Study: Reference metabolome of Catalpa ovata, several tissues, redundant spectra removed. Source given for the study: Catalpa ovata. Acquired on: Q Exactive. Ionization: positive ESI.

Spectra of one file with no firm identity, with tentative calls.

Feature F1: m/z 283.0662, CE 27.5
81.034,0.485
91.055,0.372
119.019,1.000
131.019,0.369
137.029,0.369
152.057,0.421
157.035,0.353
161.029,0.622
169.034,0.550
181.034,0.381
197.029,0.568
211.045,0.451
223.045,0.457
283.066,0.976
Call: Losses from the precursor: C2H4O2 to 223.045. No confident formula. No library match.

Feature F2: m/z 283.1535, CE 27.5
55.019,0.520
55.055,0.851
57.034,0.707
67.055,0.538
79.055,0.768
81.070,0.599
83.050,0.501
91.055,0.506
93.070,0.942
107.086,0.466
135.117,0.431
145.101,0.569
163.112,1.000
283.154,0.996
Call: C15H23O5+; most likely C15H22O5 as [M+H]+. No structure assigned.
Peak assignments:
283.154 = C15H23O5+ (precursor)
163.112 = C11H15O+
145.101 = C11H13+
135.117 = C10H15+
107.086 = C8H11+
93.070 = C7H9+
91.055 = C7H7+
83.050 = C5H7O+
81.070 = C6H9+
79.055 = C6H7+
67.055 = C5H7+
57.034 = C3H5O+
55.055 = C4H7+
55.019 = C3H3O+

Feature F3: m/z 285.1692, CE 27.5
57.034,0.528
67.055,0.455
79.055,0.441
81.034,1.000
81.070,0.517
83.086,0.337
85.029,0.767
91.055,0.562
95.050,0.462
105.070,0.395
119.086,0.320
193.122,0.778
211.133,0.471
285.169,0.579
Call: C15H25O5+; most likely C15H24O5 as [M+H]+. No structure assigned. Likely class: Fatty Acyls.
Chance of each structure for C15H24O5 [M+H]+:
O=C(CCCCCCCc1ccco1)OCC(O)CO (in silico) 0.11
CCC=CCC1C(=O)CCC1CC(=O)OCC(O)CO 0.10
other 0.79
Peak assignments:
285.169 = C15H25O5+ (precursor)
211.133 = C12H19O3+ loss of C3H6O2
193.122 = C12H17O2+ loss of C3H8O3
119.086 = C9H11+
105.070 = C8H9+
95.050 = C6H7O+
91.055 = C7H7+
85.029 = C4H5O2+
83.086 = C6H11+
81.070 = C6H9+
81.034 = C5H5O+
79.055 = C6H7+
67.055 = C5H7+
57.034 = C3H5O+

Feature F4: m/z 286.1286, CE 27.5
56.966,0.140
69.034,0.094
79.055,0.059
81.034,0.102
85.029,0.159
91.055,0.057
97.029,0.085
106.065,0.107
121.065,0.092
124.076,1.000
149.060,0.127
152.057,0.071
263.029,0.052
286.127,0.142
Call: Ion formula probably C13H20NO6+.
Peak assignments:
286.127 = C13H20NO6+ (precursor)
149.060 = C9H9O2+
124.076 = C7H10NO+
121.065 = C8H9O+
106.065 = C7H8N+
97.029 = C5H5O2+
91.055 = C7H7+
85.029 = C4H5O2+
81.034 = C5H5O+
79.055 = C6H7+
69.034 = C4H5O+

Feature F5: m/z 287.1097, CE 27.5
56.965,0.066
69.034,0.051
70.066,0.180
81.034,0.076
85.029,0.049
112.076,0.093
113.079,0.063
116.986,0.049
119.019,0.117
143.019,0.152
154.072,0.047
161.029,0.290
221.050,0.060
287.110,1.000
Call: Fragments with one fitting formula: 112.076 C6H10NO+, 85.029 C4H5O2+, 81.034 C5H5O+, 69.034 C4H5O+. No confident formula. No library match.

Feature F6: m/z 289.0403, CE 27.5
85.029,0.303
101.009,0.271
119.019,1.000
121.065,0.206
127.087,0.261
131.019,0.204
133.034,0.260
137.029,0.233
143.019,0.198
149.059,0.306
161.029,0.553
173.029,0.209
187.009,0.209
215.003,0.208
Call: Fragments with one fitting formula: 85.029 C4H5O2+. No confident formula. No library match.

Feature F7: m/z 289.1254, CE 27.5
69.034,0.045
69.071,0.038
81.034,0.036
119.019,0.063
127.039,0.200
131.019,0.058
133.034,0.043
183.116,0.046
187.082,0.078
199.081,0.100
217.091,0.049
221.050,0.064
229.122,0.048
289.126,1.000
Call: Fragments with one fitting formula: 69.034 C4H5O+. No confident formula. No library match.

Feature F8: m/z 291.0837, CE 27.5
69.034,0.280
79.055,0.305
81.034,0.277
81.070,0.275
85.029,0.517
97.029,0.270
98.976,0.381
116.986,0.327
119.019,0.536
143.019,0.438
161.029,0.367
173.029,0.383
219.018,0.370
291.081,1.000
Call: Fragments with one fitting formula: 97.029 C5H5O2+, 85.029 C4H5O2+, 81.070 C6H9+, 81.034 C5H5O+, 79.055 C6H7+. No confident formula. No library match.

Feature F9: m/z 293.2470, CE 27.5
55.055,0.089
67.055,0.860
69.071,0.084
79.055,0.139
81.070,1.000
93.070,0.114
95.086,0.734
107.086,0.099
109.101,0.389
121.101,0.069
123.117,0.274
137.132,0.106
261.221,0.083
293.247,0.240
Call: A weak lead: FA 18:3 methyl ester, C19H32O2, [M+H]+.
Peak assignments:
293.247 = C19H33O2+ (precursor)
261.221 = C18H29O+ loss of CH4O
137.132 = C10H17+
123.117 = C9H15+
121.101 = C9H13+
109.101 = C8H13+
107.086 = C8H11+
95.086 = C7H11+
93.070 = C7H9+
81.070 = C6H9+
79.055 = C6H7+
69.071 = C5H9+
67.055 = C5H7+
55.055 = C4H7+

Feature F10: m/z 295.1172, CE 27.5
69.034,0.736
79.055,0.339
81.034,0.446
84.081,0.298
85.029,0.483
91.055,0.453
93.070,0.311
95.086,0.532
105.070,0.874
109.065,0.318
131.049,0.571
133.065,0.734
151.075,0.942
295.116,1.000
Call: Losses from the precursor: C6H10O5 to 133.065. Fragments with one fitting formula: 109.065 C7H9O+, 105.070 C8H9+, 95.086 C7H11+, 93.070 C7H9+, 91.055 C7H7+, 85.029 C4H5O2+, 84.081 C5H10N+, 81.034 C5H5O+, 79.055 C6H7+. No confident formula. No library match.

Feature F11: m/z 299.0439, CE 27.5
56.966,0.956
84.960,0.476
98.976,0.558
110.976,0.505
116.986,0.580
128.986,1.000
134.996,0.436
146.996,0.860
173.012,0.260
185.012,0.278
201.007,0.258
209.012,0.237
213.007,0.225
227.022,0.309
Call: No confident formula. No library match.

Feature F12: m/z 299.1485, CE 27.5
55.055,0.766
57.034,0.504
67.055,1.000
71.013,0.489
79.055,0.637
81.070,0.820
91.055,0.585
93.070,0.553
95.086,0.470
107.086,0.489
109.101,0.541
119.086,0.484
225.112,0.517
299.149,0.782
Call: C15H23O6+; most likely C15H22O6 as [M+H]+. No structure assigned.
Peak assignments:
299.149 = C15H23O6+ (precursor)
225.112 = C12H17O4+ loss of C3H6O2
119.086 = C9H11+
109.101 = C8H13+
107.086 = C8H11+
95.086 = C7H11+
93.070 = C7H9+
91.055 = C7H7+
81.070 = C6H9+
79.055 = C6H7+
71.013 = C3H3O2+
67.055 = C5H7+
57.034 = C3H5O+
55.055 = C4H7+

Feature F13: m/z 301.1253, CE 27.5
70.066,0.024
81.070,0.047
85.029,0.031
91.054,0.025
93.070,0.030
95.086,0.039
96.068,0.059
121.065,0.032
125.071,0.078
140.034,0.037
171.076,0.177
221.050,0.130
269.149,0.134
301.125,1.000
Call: Fragments with one fitting formula: 171.076 C7H11N2O3+, 140.034 C6H6NO3+, 125.071 C6H9N2O+, 121.065 C8H9O+, 95.086 C7H11+, 93.070 C7H9+, 91.054 C7H7+, 85.029 C4H5O2+, 81.070 C6H9+, 70.066 C4H8N+. No confident formula. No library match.

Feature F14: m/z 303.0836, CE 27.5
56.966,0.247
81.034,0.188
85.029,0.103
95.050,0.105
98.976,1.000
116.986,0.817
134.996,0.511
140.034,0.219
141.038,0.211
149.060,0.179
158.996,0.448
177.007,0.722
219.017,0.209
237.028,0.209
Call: Fragments with one fitting formula: 140.034 C6H6NO3+, 95.050 C6H7O+, 85.029 C4H5O2+, 81.034 C5H5O+. No confident formula. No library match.

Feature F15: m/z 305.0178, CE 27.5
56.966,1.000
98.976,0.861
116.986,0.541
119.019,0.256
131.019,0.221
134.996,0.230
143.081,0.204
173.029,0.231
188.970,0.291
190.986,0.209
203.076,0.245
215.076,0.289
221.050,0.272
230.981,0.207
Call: Probably not a sample metabolite as such: calcium adduct ion, CaC9H13O9+.

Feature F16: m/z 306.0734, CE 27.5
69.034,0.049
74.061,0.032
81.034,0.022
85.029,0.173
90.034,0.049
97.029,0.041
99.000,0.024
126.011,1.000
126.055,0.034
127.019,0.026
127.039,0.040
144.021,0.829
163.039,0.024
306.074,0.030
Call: [M+H]+ of C12H16ClNO6; a weak lead is OCC1OC(OCc2ccc(Cl)nc2)C(O)C(O)C1O or something close to it.
Chance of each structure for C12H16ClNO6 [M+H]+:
OCC1OC(OCc2ccc(Cl)nc2)C(O)C(O)C1O 0.39
other 0.61
Peak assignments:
306.074 = C12H17ClNO6+ (precursor)
144.021 = C6H7ClNO+
127.039 = C6H7O3+
126.011 = C6H5ClN+
97.029 = C5H5O2+
90.034 = C6H4N+
85.029 = C4H5O2+
69.034 = C4H5O+

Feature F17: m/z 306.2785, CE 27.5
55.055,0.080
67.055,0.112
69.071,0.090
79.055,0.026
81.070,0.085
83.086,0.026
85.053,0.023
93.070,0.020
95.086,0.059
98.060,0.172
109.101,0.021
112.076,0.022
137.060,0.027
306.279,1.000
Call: C20H36NO+; most likely C20H35NO as [M+H]+. No structure assigned.
Chance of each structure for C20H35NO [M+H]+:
2-[(8Z,11Z)-heptadeca-8,11-dienyl]-4,5-dihydro-1,3-oxazole, CCCCCC=CCC=CCCCCCCCC1=NCCO1 0.49
other 0.51
Peak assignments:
306.279 = C20H36NO+ (precursor)
112.076 = C6H10NO+
109.101 = C8H13+
98.060 = C5H8NO+
95.086 = C7H11+
93.070 = C7H9+
83.086 = C6H11+
81.070 = C6H9+
79.055 = C6H7+
69.071 = C5H9+
67.055 = C5H7+
55.055 = C4H7+

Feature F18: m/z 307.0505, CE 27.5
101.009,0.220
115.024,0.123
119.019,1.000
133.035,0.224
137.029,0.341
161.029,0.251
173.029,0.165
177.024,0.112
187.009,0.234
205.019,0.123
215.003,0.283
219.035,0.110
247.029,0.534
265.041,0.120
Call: Losses from the precursor: C2H2O to 265.041, C2H4O2 to 247.029. No confident formula. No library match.

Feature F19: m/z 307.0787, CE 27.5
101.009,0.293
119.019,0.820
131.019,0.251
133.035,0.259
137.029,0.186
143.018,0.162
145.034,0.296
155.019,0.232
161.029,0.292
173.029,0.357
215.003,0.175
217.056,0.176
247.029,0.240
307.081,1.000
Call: No confident formula. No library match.

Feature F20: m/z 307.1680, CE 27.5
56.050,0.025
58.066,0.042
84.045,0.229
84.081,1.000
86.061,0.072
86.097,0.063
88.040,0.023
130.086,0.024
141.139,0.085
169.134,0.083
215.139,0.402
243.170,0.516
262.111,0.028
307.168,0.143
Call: Ranked ion formulas (unconfirmed): C13H27N2O4S+ (83% of fragment height). The first would be C13H26N2O4S as [M+H]+. If C13H27N2O4S+: peaks explained: 243.170 C12H23N2O3+, 215.139 C10H19N2O3+, 169.134 C9H17N2O+, 141.139 C8H17N2+, 86.097 C5H12N+, 86.061 C4H8NO+, 84.081 C5H10N+, 84.045 C4H6NO+, 58.066 C3H8N+. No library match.

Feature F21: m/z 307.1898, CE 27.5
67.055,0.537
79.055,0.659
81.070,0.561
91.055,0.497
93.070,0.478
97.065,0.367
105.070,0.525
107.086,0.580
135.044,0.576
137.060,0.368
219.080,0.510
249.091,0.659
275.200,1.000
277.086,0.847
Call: Ion formula C18H27O4+; adduct and structure open.
Peak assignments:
137.060 = C8H9O2+
135.044 = C8H7O2+
107.086 = C8H11+
105.070 = C8H9+
97.065 = C6H9O+
93.070 = C7H9+
91.055 = C7H7+
81.070 = C6H9+
79.055 = C6H7+
67.055 = C5H7+

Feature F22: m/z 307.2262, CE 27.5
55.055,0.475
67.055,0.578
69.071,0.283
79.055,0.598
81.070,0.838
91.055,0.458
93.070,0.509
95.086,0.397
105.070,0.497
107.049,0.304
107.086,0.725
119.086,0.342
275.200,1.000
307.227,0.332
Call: A weak lead: FA 18:4;O methyl ester, C19H30O3, [M+H]+.
Peak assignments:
307.227 = C19H31O3+ (precursor)
275.200 = C18H27O2+ loss of CH4O
119.086 = C9H11+
107.086 = C8H11+
107.049 = C7H7O+
105.070 = C8H9+
95.086 = C7H11+
93.070 = C7H9+
91.055 = C7H7+
81.070 = C6H9+
79.055 = C6H7+
69.071 = C5H9+
67.055 = C5H7+
55.055 = C4H7+

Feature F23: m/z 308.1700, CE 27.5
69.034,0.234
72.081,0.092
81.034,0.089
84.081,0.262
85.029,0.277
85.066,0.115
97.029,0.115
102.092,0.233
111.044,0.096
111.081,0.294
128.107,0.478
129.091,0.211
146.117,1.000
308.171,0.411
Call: Ion formula probably C13H26NO7+.
Peak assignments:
308.171 = C13H26NO7+ (precursor)
146.117 = C7H16NO2+
129.091 = C7H13O2+
128.107 = C7H14NO+
111.081 = C7H11O+
111.044 = C6H7O2+
102.092 = C5H12NO+
97.029 = C5H5O2+
85.066 = C5H9O+
85.029 = C4H5O2+
84.081 = C5H10N+
81.034 = C5H5O+
72.081 = C4H10N+
69.034 = C4H5O+

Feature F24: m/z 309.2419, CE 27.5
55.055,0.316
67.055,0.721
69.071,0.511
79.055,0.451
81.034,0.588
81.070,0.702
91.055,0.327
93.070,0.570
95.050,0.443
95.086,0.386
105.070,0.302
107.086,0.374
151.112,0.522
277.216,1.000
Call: A weak lead: FA 18:3;O methyl ester, C19H32O3, [M+H]+.
Peak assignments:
277.216 = C18H29O2+ loss of CH4O
151.112 = C10H15O+
107.086 = C8H11+
105.070 = C8H9+
95.086 = C7H11+
95.050 = C6H7O+
93.070 = C7H9+
91.055 = C7H7+
81.070 = C6H9+
81.034 = C5H5O+
79.055 = C6H7+
69.071 = C5H9+
67.055 = C5H7+
55.055 = C4H7+

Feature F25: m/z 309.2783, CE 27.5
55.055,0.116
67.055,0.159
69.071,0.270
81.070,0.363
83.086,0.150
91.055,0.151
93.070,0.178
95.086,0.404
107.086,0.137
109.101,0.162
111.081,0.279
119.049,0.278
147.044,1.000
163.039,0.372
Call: Ion formula C20H37O2+; adduct and structure open.
Peak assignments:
111.081 = C7H11O+
109.101 = C8H13+
107.086 = C8H11+
95.086 = C7H11+
93.070 = C7H9+
91.055 = C7H7+
83.086 = C6H11+
81.070 = C6H9+
69.071 = C5H9+
67.055 = C5H7+
55.055 = C4H7+

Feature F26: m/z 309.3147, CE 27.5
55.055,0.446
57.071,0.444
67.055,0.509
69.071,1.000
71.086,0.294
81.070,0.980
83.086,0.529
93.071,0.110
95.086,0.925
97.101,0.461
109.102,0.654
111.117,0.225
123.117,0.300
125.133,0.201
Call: A weak lead: FOH 21:2, C21H40O, [M+H]+.
Peak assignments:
125.133 = C9H17+
123.117 = C9H15+
111.117 = C8H15+
109.102 = C8H13+
97.101 = C7H13+
95.086 = C7H11+
93.071 = C7H9+
83.086 = C6H11+
81.070 = C6H9+
71.086 = C5H11+
69.071 = C5H9+
67.055 = C5H7+
57.071 = C4H9+
55.055 = C4H7+

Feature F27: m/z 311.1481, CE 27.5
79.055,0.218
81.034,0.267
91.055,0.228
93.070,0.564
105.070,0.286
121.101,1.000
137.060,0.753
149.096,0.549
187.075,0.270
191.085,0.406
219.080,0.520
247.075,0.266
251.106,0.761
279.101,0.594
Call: Ion formula probably C16H23O6+.
Peak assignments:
191.085 = C15H11+
149.096 = C10H13O+
137.060 = C8H9O2+
121.101 = C9H13+
105.070 = C8H9+
93.070 = C7H9+
91.055 = C7H7+
81.034 = C5H5O+
79.055 = C6H7+

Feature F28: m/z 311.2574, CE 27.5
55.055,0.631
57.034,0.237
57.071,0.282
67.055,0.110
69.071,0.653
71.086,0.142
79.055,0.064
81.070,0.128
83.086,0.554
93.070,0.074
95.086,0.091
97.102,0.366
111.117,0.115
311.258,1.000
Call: A weak lead: MG 16:1, C19H36O4, [M+H-H2O]+.
Peak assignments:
311.258 = C19H35O3+ (precursor)
111.117 = C8H15+
97.102 = C7H13+
95.086 = C7H11+
93.070 = C7H9+
83.086 = C6H11+
81.070 = C6H9+
79.055 = C6H7+
71.086 = C5H11+
69.071 = C5H9+
67.055 = C5H7+
57.071 = C4H9+
57.034 = C3H5O+
55.055 = C4H7+

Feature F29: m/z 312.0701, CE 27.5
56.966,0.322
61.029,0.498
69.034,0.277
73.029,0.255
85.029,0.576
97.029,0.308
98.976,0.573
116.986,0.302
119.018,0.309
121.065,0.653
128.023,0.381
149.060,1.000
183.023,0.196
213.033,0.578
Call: Fragments with one fitting formula: 121.065 C8H9O+, 97.029 C5H5O2+, 85.029 C4H5O2+. No confident formula. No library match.
